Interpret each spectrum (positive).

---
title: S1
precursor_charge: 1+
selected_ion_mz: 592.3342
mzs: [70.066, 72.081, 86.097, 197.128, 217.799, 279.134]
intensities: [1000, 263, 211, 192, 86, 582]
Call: Low-mass fragments fit 86.097 C5H12N+, 72.081 C4H10N+, 70.066 C4H8N+. Formula: undetermined. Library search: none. RT = 4.8 min

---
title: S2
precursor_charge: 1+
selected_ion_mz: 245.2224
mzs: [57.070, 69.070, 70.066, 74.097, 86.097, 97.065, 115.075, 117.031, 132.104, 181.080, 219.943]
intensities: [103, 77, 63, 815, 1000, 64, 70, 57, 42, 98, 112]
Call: Tentative composition C13H29N2O2+. RT = 4.8 min.
Peak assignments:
- 115.075 = C6H11O2+
- 97.065 = C6H9O+
- 86.097 = C5H12N+
- 74.097 = C4H12N+
- 70.066 = C4H8N+
- 69.070 = C5H9+
- 57.070 = C4H9+

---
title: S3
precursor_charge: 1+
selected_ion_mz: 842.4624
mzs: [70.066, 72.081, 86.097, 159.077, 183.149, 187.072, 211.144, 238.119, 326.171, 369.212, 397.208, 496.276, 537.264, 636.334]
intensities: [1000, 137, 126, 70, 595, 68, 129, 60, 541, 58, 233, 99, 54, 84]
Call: Low-mass fragments fit 159.077 C6H11N2O3+, 86.097 C5H12N+, 72.081 C4H10N+, 70.066 C4H8N+. Formula: undetermined. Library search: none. RT = 4.8 min

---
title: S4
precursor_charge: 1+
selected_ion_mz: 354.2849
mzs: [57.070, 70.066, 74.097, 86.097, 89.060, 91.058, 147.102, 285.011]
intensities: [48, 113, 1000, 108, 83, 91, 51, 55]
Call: Tentative composition C17H40NO6+. RT = 4.8 min.
Peak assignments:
- 147.102 = C7H15O3+
- 89.060 = C4H9O2+
- 57.070 = C4H9+

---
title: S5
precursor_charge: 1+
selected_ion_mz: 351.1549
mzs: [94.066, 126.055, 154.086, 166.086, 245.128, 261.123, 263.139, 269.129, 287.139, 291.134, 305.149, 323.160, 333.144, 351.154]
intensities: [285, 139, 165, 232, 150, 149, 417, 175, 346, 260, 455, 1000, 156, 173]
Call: Likely formula C17H22N2O6 ([M+H]+, ion C17H23N2O6+). RT = 4.8 min.
Peak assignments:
- 351.154 = C17H23N2O6+ (precursor)
- 323.160 = C16H23N2O5+ (loss of CO)
- 305.149 = C16H21N2O4+ (loss of CH2O2)
- 291.134 = C15H19N2O4+ (loss of C2H4O2)
- 287.139 = C16H19N2O3+ (loss of CH2O2 + H2O)
- 269.129 = C16H17N2O2+ (loss of CH6O4)
- 263.139 = C14H19N2O3+ (loss of C3H4O3)
- 261.123 = C14H17N2O3+ (loss of C3H6O3)
- 245.128 = C14H17N2O2+
- 166.086 = C9H12NO2+
- 154.086 = C8H12NO2+
- 126.055 = C6H8NO2+
- 94.066 = C6H8N+

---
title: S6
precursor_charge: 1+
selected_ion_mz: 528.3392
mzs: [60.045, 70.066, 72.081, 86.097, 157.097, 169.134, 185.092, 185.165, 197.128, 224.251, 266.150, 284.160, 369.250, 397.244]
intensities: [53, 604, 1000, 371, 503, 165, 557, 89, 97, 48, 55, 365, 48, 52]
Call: Likely formula C25H45N5O7 ([M+H]+, ion C25H46N5O7+). RT = 4.8 min.
Peak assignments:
- 397.244 = C19H33N4O5+
- 369.250 = C18H33N4O4+
- 266.150 = C13H20N3O3+
- 197.128 = C10H17N2O2+
- 185.165 = C10H21N2O+
- 185.092 = C8H13N2O3+
- 169.134 = C9H17N2O+
- 157.097 = C7H13N2O2+
- 86.097 = C5H12N+
- 72.081 = C4H10N+
- 70.066 = C4H8N+
- 60.045 = C2H6NO+

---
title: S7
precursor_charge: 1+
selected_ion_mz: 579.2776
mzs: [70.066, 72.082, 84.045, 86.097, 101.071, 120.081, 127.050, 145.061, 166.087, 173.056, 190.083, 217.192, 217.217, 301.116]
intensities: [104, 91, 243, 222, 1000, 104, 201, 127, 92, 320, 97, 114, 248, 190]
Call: Low-mass fragments fit 173.056 C6H9N2O4+, 166.087 C9H12NO2+, 145.061 C5H9N2O3+, 127.050 C5H7N2O2+, 120.081 C8H10N+, 101.071 C4H9N2O+, 86.097 C5H12N+, 84.045 C4H6NO+. Ranked ion formulas (unconfirmed): C26H39N6O9+ (score 0.14, explains 85%). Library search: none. RT = 4.9 min

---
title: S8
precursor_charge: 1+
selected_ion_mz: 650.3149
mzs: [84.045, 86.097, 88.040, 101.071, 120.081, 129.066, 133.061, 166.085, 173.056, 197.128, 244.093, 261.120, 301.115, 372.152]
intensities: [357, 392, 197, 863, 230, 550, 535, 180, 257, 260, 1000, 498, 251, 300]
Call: Likely formula C29H43N7O10 ([M+H]+, ion C29H44N7O10+). RT = 5.0 min.
Ranked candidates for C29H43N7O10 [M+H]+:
- CC(C)CC(NC(=O)C(CCC(N)=O)NC(=O)C(CC(=O)O)NC(=O)C(N)CCC(N)=O)C(=O)NC(Cc1ccccc1)C(=O)O (in silico) 0.06
- CC(NC(=O)C(C)NC(=O)C(CCC(N)=O)NC(=O)C(N)CC(=O)O)C(=O)NC(Cc1ccccc1)C(=O)NC(C(=O)O)C(C)C 0.04
- not listed 0.90
Peak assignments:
- 372.152 = C14H22N5O7+
- 301.115 = C11H17N4O6+
- 261.120 = C9H17N4O5+
- 244.093 = C9H14N3O5+
- 197.128 = C10H17N2O2+
- 173.056 = C6H9N2O4+
- 166.085 = C7H10N4O+•
- 133.061 = C4H9N2O3+
- 129.066 = C5H9N2O2+
- 120.081 = C8H10N+
- 101.071 = C4H9N2O+
- 88.040 = C3H6NO2+
- 86.097 = C5H12N+
- 84.045 = C4H6NO+

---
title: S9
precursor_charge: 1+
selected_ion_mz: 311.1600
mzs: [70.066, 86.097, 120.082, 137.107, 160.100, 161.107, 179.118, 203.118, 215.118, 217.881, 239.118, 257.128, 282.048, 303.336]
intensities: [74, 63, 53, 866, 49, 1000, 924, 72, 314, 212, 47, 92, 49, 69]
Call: Precursor loses C5H8O4 to 179.118. Ranked ion formulas (unconfirmed): C15H23N2O5+ (score 0.87, explains 68%). The first would be C15H22N2O5 as [M+H]+. Under C15H23N2O5+: fragments: 257.128 C15H17N2O2+, 239.118 C15H15N2O+, 215.118 C13H15N2O+, 203.118 C12H15N2O+, 179.118 C10H15N2O+, 161.107 C10H13N2+, 137.107 C8H13N2+, 120.082 C8H10N+, 86.097 C5H12N+, 70.066 C4H8N+. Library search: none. RT = 5.0 min

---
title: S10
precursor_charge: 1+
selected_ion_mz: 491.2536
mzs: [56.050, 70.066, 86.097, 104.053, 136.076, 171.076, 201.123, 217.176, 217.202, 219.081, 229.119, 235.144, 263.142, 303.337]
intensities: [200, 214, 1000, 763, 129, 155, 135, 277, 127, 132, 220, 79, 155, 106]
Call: Tentative composition C21H39N4O7S+. RT = 5.0 min.
Peak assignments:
- 263.142 = C17H17N3+•
- 235.144 = C13H19N2O2+
- 229.119 = C10H17N2O4+
- 217.202 = C10H25N4O+
- 201.123 = C9H17N2O3+
- 171.076 = C7H11N2O3+
- 136.076 = C8H10NO+
- 104.053 = C4H10NS+
- 86.097 = C5H12N+
- 70.066 = C4H8N+
- 56.050 = C3H6N+

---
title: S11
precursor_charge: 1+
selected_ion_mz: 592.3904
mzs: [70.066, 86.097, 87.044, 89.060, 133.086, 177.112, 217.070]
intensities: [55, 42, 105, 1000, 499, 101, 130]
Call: Likely formula C26H54O13 ([M+NH4]+, ion C26H58NO13+). Likely class: Organooxygen compounds. RT = 5.0 min.
Ranked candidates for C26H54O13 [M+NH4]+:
- CCOCCOCCOCCOCCOCCOCCOCCOCCOCCOCCOCCOCCO 0.16
- OCCOCCOCCOCCOCCOCCCCOCCOCCOCCOCCOCCOCCO 0.09
- not listed 0.75
Peak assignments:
- 177.112 = C8H17O4+
- 133.086 = C6H13O3+
- 89.060 = C4H9O2+
- 87.044 = C4H7O2+

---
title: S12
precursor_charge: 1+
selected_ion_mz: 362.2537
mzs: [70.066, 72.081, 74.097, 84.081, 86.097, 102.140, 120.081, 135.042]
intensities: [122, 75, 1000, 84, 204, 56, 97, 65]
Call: Tentative composition C18H36NO6+. RT = 5.1 min.
Peak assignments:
- 120.081 = C8H10N+
- 86.097 = C5H12N+
- 84.081 = C5H10N+
- 74.097 = C4H12N+
- 72.081 = C4H10N+
- 70.066 = C4H8N+

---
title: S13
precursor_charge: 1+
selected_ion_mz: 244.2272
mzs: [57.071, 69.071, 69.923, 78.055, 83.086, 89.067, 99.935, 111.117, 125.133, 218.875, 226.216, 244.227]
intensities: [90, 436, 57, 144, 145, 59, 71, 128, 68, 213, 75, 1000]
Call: Likely formula C14H29NO2 ([M+H]+, ion C14H30NO2+). RT = 5.1 min.
Ranked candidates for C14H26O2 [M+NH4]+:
- Citronellyl isobutyrate, CC(C)=CCCC(C)CCOC(=O)C(C)C 0.18
- 3,7-Dimethyloct-6-enyl butyrate, CCCC(=O)OCCC(C)CCC=C(C)C 0.05
- not listed 0.77
Peak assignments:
- 244.227 = C14H30NO2+ (precursor)
- 226.216 = C14H28NO+ (loss of H2O)
- 125.133 = C9H17+
- 111.117 = C8H15+
- 83.086 = C6H11+
- 78.055 = C2H8NO2+
- 69.071 = C5H9+
- 57.071 = C4H9+

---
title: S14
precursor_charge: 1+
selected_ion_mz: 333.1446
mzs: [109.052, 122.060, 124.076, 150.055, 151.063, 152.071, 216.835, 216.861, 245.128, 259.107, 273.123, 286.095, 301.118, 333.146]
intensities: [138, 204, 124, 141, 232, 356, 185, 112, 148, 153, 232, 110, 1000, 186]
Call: Tentative composition C17H21N2O5+. RT = 5.1 min.
Peak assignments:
- 333.146 = C17H21N2O5+ (precursor)
- 301.118 = C16H17N2O4+ (loss of CH4O)
- 286.095 = C15H14N2O4+•
- 259.107 = C14H15N2O3+ (loss of C3H6O2)
- 245.128 = C14H17N2O2+ (loss of C3H4O3)
- 152.071 = C8H10NO2+
- 151.063 = C8H9NO2+•
- 150.055 = C8H8NO2+
- 124.076 = C7H10NO+
- 122.060 = C7H8NO+
- 109.052 = C6H7NO+•

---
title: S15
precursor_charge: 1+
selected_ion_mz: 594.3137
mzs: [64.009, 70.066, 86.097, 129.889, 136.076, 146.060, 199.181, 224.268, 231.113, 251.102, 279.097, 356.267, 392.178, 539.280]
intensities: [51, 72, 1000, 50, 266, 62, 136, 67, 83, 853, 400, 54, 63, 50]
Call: Tentative composition C28H44N5O9+. RT = 5.1 min.
Peak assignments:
- 392.178 = C14H26N5O8+
- 356.267 = C17H34N5O3+
- 279.097 = C13H15N2O5+
- 251.102 = C12H15N2O4+
- 231.113 = C13H15N2O2+
- 199.181 = C11H23N2O+
- 146.060 = C9H8NO+
- 136.076 = C8H10NO+
- 86.097 = C5H12N+
- 70.066 = C4H8N+

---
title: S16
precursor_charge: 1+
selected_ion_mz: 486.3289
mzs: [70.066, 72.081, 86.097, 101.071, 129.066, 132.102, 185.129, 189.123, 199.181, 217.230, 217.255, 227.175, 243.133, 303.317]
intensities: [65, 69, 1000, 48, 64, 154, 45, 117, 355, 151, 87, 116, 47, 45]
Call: Likely formula C23H43N5O6 ([M+H]+, ion C23H44N5O6+). RT = 5.2 min.
Peak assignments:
- 227.175 = C12H23N2O2+
- 199.181 = C11H23N2O+
- 189.123 = C8H17N2O3+
- 185.129 = C9H17N2O2+
- 132.102 = C6H14NO2+
- 129.066 = C5H9N2O2+
- 101.071 = C4H9N2O+
- 86.097 = C5H12N+
- 72.081 = C4H10N+
- 70.066 = C4H8N+

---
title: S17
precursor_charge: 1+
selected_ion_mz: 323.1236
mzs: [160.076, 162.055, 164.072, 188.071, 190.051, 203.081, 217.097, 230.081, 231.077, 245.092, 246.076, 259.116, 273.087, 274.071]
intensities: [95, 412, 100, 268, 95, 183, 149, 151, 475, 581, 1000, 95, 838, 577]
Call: Tentative composition C15H19N2O6+. RT = 5.2 min.
Peak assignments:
- 274.071 = C14H12NO5+ (loss of CH7NO)
- 273.087 = C14H13N2O4+ (loss of CH6O2)
- 246.076 = C13H12NO4+ (loss of C2H7NO2)
- 231.077 = C12H11N2O3+ (loss of C3H8O3)
- 230.081 = C13H12NO3+ (loss of C2H7NO3)
- 217.097 = C12H13N2O2+
- 203.081 = C11H11N2O2+
- 190.051 = C10H8NO3+
- 188.071 = C11H10NO2+
- 164.072 = C9H10NO2+
- 162.055 = C9H8NO2+
- 160.076 = C10H10NO+

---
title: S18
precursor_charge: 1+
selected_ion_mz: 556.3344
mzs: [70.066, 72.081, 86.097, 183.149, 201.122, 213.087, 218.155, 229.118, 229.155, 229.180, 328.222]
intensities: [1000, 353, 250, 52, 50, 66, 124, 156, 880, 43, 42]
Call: Tentative composition C26H46N5O8+. RT = 5.3 min.
Peak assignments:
- 229.180 = C13H25O3+
- 229.155 = C11H21N2O3+
- 218.155 = C14H20NO+
- 213.087 = C9H13N2O4+
- 183.149 = C10H19N2O+
- 86.097 = C5H12N+
- 72.081 = C4H10N+
- 70.066 = C4H8N+

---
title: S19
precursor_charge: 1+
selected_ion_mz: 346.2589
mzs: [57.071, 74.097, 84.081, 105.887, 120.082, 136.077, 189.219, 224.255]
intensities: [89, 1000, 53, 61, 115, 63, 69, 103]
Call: Tentative composition C18H36NO5+. RT = 5.3 min.
Peak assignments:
- 136.077 = C8H10NO+
- 120.082 = C8H10N+
- 84.081 = C5H10N+
- 74.097 = C4H12N+
- 57.071 = C4H9+

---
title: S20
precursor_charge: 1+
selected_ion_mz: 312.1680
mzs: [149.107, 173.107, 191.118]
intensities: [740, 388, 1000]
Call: Low-mass fragments fit 173.107 C11H13N2+, 149.107 C9H13N2+. Formula: undetermined. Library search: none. RT = 5.3 min

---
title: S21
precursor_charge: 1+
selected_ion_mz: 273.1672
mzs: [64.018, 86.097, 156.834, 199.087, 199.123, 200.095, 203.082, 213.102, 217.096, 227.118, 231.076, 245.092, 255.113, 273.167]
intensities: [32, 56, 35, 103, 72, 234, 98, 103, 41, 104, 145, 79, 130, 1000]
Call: Low-mass fragments fit 86.097 C5H12N+, 64.018 C4H2N+. Formula: undetermined. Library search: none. RT = 5.3 min

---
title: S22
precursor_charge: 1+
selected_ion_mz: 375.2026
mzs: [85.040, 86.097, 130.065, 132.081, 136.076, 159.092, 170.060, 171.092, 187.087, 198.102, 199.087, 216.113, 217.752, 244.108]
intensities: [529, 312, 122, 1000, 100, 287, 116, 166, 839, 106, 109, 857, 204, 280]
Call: [M+H]+ of C19H26N4O4; a weak lead is CC(C)CC(NC(=O)C(Cc1c[nH]c2ccccc12)NC(=O)CN)C(=O)O or something close to it. RT = 5.3 min.
Ranked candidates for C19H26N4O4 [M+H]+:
- CC(C)CC(NC(=O)C(Cc1c[nH]c2ccccc12)NC(=O)CN)C(=O)O 0.06
- CCC(C)C(NC(=O)C(Cc1c[nH]c2ccccc12)NC(=O)CN)C(=O)O 0.06
- not listed 0.88
Peak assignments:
- 244.108 = C13H14N3O2+
- 216.113 = C12H14N3O+
- 199.087 = C12H11N2O+
- 198.102 = C12H12N3+
- 187.087 = C11H11N2O+
- 171.092 = C11H11N2+
- 170.060 = C11H8NO+
- 159.092 = C10H11N2+
- 136.076 = C8H10NO+
- 132.081 = C9H10N+
- 130.065 = C9H8N+
- 86.097 = C5H12N+
- 85.040 = C3H5N2O+

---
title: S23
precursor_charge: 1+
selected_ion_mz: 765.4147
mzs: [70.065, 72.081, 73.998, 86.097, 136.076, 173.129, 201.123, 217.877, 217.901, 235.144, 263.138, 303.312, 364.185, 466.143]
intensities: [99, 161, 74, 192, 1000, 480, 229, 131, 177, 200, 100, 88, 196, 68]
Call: Low-mass fragments fit 173.129 C8H17N2O2+, 136.076 C8H10NO+, 86.097 C5H12N+, 72.081 C4H10N+, 70.065 C4H8N+. Formula: undetermined. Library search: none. RT = 5.3 min

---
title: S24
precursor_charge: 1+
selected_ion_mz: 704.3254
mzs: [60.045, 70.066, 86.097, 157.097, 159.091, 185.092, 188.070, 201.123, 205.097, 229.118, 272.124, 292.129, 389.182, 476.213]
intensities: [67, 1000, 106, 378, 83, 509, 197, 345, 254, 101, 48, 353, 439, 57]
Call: Low-mass fragments fit 157.097 C7H13N2O2+, 86.097 C5H12N+, 70.066 C4H8N+. Formula: undetermined. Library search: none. RT = 5.3 min

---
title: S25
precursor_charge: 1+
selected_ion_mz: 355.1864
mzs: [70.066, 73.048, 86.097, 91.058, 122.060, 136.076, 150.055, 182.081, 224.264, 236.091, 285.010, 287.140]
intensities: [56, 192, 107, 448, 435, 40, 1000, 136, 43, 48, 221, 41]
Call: Tentative composition C17H27N2O6+. The call may need more than this one scan. RT = 5.3 min.
Ranked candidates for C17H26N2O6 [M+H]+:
- CC(C)CC1C(=O)N2CCCC2C2(O)OC(C(=O)O)(C(C)C)C(=O)N12 0.34
- not listed 0.66
Peak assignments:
- 287.140 = C16H19N2O3+ (loss of CH8O3)
- 182.081 = C9H12NO3+
- 150.055 = C8H8NO2+
- 136.076 = C8H10NO+
- 122.060 = C7H8NO+
- 86.097 = C5H12N+
- 70.066 = C4H8N+

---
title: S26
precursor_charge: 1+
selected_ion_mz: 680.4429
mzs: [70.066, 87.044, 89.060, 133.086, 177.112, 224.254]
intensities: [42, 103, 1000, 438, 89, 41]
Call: Likely formula C30H62O15 ([M+NH4]+, ion C30H66NO15+). Likely class: Organooxygen compounds. RT = 5.4 min.
Ranked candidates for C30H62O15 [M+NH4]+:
- CCOCCOCCOCCOCCOCCOCCOCCOCCOCCOCCOCCOCCOCCOCCO 0.43
- OCCOCCOCCOCCOCCOCCOCCCCOCCOCCOCCOCCOCCOCCOCCO 0.17
- not listed 0.40
Peak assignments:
- 177.112 = C8H17O4+
- 133.086 = C6H13O3+
- 89.060 = C4H9O2+
- 87.044 = C4H7O2+

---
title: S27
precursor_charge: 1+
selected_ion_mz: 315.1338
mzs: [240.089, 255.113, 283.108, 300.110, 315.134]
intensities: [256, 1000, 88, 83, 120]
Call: [M+H]+ of C17H18N2O4, probably DMCM, CCc1c(C(=O)OC)ncc2[nH]c3cc(OC)c(OC)cc3c12. RT = 5.4 min.
Ranked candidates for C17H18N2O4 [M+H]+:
- DMCM, CCc1c(C(=O)OC)ncc2[nH]c3cc(OC)c(OC)cc3c12 0.89
- not listed 0.11
Peak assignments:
- 315.134 = C17H19N2O4+ (precursor)
- 283.108 = C16H15N2O3+ (loss of CH4O)
- 255.113 = C15H15N2O2+ from *c1ncc2[nH]c3cc(OC)c(OC)cc3c2c1CC
- 240.089 = C14H12N2O2+•

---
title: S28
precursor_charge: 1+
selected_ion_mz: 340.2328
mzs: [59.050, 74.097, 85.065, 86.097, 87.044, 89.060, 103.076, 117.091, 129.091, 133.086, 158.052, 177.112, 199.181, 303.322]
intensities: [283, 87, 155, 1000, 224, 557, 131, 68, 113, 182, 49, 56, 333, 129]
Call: Composition C15H34NO7+; not identified further. This scan alone may not settle the call. RT = 5.4 min.
Peak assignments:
- 177.112 = C8H17O4+
- 133.086 = C6H13O3+
- 129.091 = C7H13O2+
- 117.091 = C6H13O2+
- 103.076 = C5H11O2+
- 89.060 = C4H9O2+
- 87.044 = C4H7O2+
- 85.065 = C5H9O+
- 59.050 = C3H7O+

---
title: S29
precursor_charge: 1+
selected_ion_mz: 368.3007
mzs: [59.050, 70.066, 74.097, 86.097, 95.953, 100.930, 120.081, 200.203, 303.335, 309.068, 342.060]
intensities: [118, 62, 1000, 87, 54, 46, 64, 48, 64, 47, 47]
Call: Low-mass fragments fit 120.081 C8H10N+, 86.097 C5H12N+, 74.097 C4H12N+. Formula: undetermined. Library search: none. RT = 5.5 min

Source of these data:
Organism: Tolypothrix tenuis SAG 94.79
MS platform: Q Exactive HF
This injection: material: culture supernatant; extract: solid phase extraction; setting: shaking flask culture
Dataset: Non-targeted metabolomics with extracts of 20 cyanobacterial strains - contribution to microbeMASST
Tags: Cyanobacteria, Non-targeted metabolomics
